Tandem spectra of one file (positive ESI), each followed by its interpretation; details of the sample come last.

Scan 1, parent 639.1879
(477.149, 4) (449.155, 2) (345.164, 3) (316.089, 21)
(315.197, 2) (315.087, 100) [C17H15O6+] (315.040, 3) (313.988, 2)
(301.068, 4) (300.063, 31) (221.143, 3) (154.119, 2)
(149.100, 2) (129.075, 2)
Interpretation: C29H35O16+; most likely C29H34O16 as [M+H]+. No structure assigned. Likely class: Flavonoids. Retention 150 s.

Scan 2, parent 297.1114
(297.112, 6) [C18H17O4+ (precursor)] (251.107, 45) [C17H15O2+ (loss of CH2O2)] (237.093, 6) [C16H13O2+ (loss of C2H4O2)] (236.083, 36)
(235.073, 28) [C16H11O2+ (loss of C2H6O2)] (234.104, 7) (219.075, 10) (215.085, 7) [C17H11+ (loss of CH6O4)]
(207.078, 7) (203.071, 43) [C12H11O3+ (loss of C6H6O)] (189.071, 9) [C15H9+] (175.078, 25)
(159.082, 16) [C11H11O+] (147.081, 6) [C10H11O+] (132.054, 7) (128.042, 6)
(121.029, 100) [C7H5O2+] (119.049, 25) [C8H7O+] (115.055, 7) [C9H7+] (107.049, 17) [C7H7O+]
(91.054, 16) [C7H7+] (79.055, 6) [C6H7+]
Interpretation: C18H17O4+; most likely C18H16O4 as [M+H]+. No structure assigned. Retention 158 s.

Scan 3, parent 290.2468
(290.248, 100) [C19H32NO+ (precursor)] (273.243, 12) (272.236, 75) [C19H30N+ (loss of H2O)] (160.114, 3)
(159.094, 2) (148.112, 5) [C10H14N+] (142.158, 12) [C9H20N+] (134.096, 11) [C9H12N+]
(133.067, 3) [C9H9O+] (132.083, 3) (129.070, 5) [C10H9+] (120.073, 2)
(119.073, 6) (117.070, 3) (115.054, 2) (110.097, 2)
(105.070, 4) [C8H9+] (96.077, 6) (94.064, 3) [C6H8N+] (93.065, 2)
(91.055, 19) [C7H7+] (82.062, 3)
Interpretation: Tentatively Preubetain B, CCCCCCCC1CC(O)C(Cc2ccccc2)N1C (C19H31NO, [M+H]+). Retention 175 s.
Possible structures for C19H31NO [M+H]+ (probability): 0.60 Preubetain B, CCCCCCCC1CC(O)C(Cc2ccccc2)N1C | 0.40 something else

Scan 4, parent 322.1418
(322.144, 100) [C20H20NO3+ (precursor)] (303.751, 2) (294.150, 4) [C19H20NO2+ (loss of CO)] (287.126, 2)
(241.956, 2) (201.096, 2) (200.107, 7) [C13H14NO+ (*CCCCc1cc(=O)c2ccccc2[nH]1)] (184.077, 3) [C12H10NO+]
(183.067, 3) (172.078, 9) [C11H10NO+ (*CCc1cc(=O)c2ccccc2[nH]1)] (160.072, 12) (159.068, 67)
(159.028, 2) (158.062, 4) (157.908, 2) (145.092, 3)
(145.061, 2) (135.046, 3) [C8H7O2+ methylenedioxybenzyl or methoxybenzoyl] (130.064, 2) (123.112, 2)
(106.076, 2) (79.014, 2)
Interpretation: [M+H]+ of C20H19NO3, probably 2-[4-(3,4-Methylenedioxyphenyl)butyl]-4(1H)-quinolinone, O=c1cc(CCCCc2ccc3c(c2)OCO3)[nH]c2ccccc12. Retention 177 s.
Possible structures for C20H19NO3 [M+H]+ (probability): 0.73 2-[4-(3,4-Methylenedioxyphenyl)butyl]-4(1H)-quinolinone, O=c1cc(CCCCc2ccc3c(c2)OCO3)[nH]c2ccccc12 | 0.27 something else

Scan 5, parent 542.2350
(542.241, 100) [C29H36NO9+ (precursor)] (386.174, 3) (346.141, 4) (318.114, 2) [C20H16NO3+]
(292.171, 3) [C20H22NO+] (265.126, 3) [C11H21O7+] (253.113, 2) (230.082, 5) [C13H12NO3+]
(225.086, 2) (219.053, 3) (217.083, 3) (202.049, 12) [C11H8NO3+]
(199.110, 4) [C14H15O+] (190.045, 3) (185.139, 3) (171.044, 2) [C11H7O2+]
(160.033, 2) (148.039, 41) [C8H6NO2+] (133.101, 4) [C10H13+] (122.060, 6) [C7H8NO+]
(106.026, 9) (105.072, 3) [C8H9+]
Interpretation: C29H36NO9+; most likely C29H35NO9 as [M+H]+. No structure assigned. Likely class: Steroids and steroid derivatives. Retention 181 s.
Possible structures for C29H35NO9 [M+H]+ (probability): 0.30 7-deacetylpyripyropene A, CC(=O)OCC1(C)C(OC(C)=O)CCC2(C)C1CC(O)C1(C)Oc3cc(-c4cccnc4)oc(=O)c3C(O)C21 | 0.19 1-deacetylpyripyropene A, CC(=O)OCC1(C)C(O)CCC2(C)C1CC(OC(C)=O)C1(C)Oc3cc(-c4cccnc4)oc(=O)c3C(O)C21 | 0.11 11-deacetyl pyripyropene A, CC(=O)OC1CCC2(C)C(CC(OC(C)=O)C3(C)Oc4cc(-c5cccnc5)oc(=O)c4C(O)C23)C1(C)CO | 0.40 something else

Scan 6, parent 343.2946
(327.087, 7) (313.060, 9) (299.049, 7) (297.075, 8)
(289.199, 7) (285.090, 9) (282.087, 9) (262.042, 8)
(257.071, 5) (242.082, 11) (241.235, 21) (240.231, 100) [C15H30NO+]
(199.028, 7) (191.156, 10) (183.174, 7) [C12H23O+] (165.017, 8)
(151.116, 6) (151.008, 8) (143.074, 7) (123.113, 6)
(97.099, 8) (85.065, 7) [C5H9O+]
Interpretation: Best ion formula, uncertain: C19H39N2O3+. Retention 188 s.

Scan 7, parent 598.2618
(539.188, 17) [C29H31O10+ (loss of C3H9N)] (521.182, 10) [C29H29O9+ (loss of C3H11NO)] (479.185, 100) [C31H27O5+] (462.200, 8)
(461.183, 8) [C24H29O9+] (437.199, 49) (420.181, 9) [C25H26NO5+] (419.182, 45) [C26H27O5+]
(404.195, 7) [C18H30NO9+] (401.174, 12) [C26H25O4+] (290.133, 7) (283.135, 34) [C18H19O3+]
(265.130, 21) [C11H21O7+] (239.147, 12) [C10H23O6+] (237.125, 10) [C17H17O+] (209.102, 7) [C8H17O6+]
(202.053, 31) (197.095, 8) [C14H13O+] (148.040, 45) [C8H6NO2+] (146.076, 9)
(130.032, 8) (106.029, 10) [C6H4NO+]
Interpretation: Best ion formula, uncertain: C32H40NO10+. Retention 222 s.
Possible structures for C32H39NO10 [M+H]+ (probability): 0.22 Pyripyropene B, CCC(=O)OCC1(C)C(OC(C)=O)CCC2(C)C1CC(OC(C)=O)C1(C)Oc3cc(-c4cccnc4)oc(=O)c3C(O)C21 | 0.07 Pyripyropene D, CCC(=O)OC1CCC2(C)C(CC(OC(C)=O)C3(C)Oc4cc(-c5cccnc5)oc(=O)c4C(O)C23)C1(C)COC(C)=O | 0.04 COC1c2c(cc(-c3cccnc3)oc2=O)OC2(C)C(OC(C)=O)CC3C(C)(COC(C)=O)C(OC(C)=O)CCC3(C)C12 | 0.67 something else

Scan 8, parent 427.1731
(427.176, 100) [C22H28NaO7+ (precursor)] (412.154, 4) (398.131, 5) (397.129, 11) [C20H22NaO7+ (loss of C2H6)]
(381.140, 4) (371.111, 4) [C18H20NaO7+ (loss of C4H8)] (369.099, 17) (357.095, 7) [C17H18NaO7+ (loss of C5H10)]
(356.095, 4) (343.126, 4) (341.070, 19) (329.076, 5)
(311.055, 3) [C15H12NaO6+] (309.074, 4) [C16H14NaO5+] (308.072, 3) (285.075, 4)
(233.084, 3) [C13H13O4+] (191.076, 4) (179.071, 5) [C10H11O3+] (179.035, 16) [C9H7O4+]
(178.063, 6) (167.074, 3)
Interpretation: C22H28NaO7+; most likely C22H28O7 as [M+Na]+. No structure assigned. This ion alone may not settle the call. Retention 252 s.

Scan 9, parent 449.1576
(449.159, 21) [C26H25O7+ (precursor)] (394.100, 17) (393.096, 100) [C22H17O7+ (loss of C4H8)] (375.093, 2)
(365.102, 13) [C21H17O6+ (loss of C5H8O)] (350.077, 2) (348.088, 5) (347.092, 21) [C21H15O5+]
(329.089, 3) (319.089, 3) (293.053, 2) (249.081, 2)
(231.065, 22) [C13H11O4+] (213.054, 16) [C13H9O3+] (190.060, 3) (189.018, 6)
(185.061, 5) [C12H9O2+] (169.064, 2) (163.074, 3) (159.047, 3)
(135.080, 4) (131.050, 3)
Interpretation: Best ion formula, uncertain: C26H25O7+. Retention 255 s.
Possible structures for C26H24O7 [M+H]+ (probability): 0.09 COc1c(CC=C(C)C)c(O)cc2oc(=O)c3c4cc(O)c5c(c4oc3c12)C=CC(C)(C)O5 | 0.04 CC(C)=CCc1c(O)c(O)cc2c1oc1oc3c4c(c(C)c(O)c3c(=O)c12)OC(C)(C)C=C4 | 0.87 something else

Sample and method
Acquired on: Maxis II HD Bruker q-TOF
Study design: A spectral library of natural product standards from the NIH NGC collection, analysed by untargeted LC-MS/MS in positive ionization mode. Each run is a pooled well of pure compounds from a 96-well plate, so there are no experimental groups to compare.
This injection: material: 2-hydroxy-1,3-dimethoxy-10-methylacridin-9-one; run type: standard
Data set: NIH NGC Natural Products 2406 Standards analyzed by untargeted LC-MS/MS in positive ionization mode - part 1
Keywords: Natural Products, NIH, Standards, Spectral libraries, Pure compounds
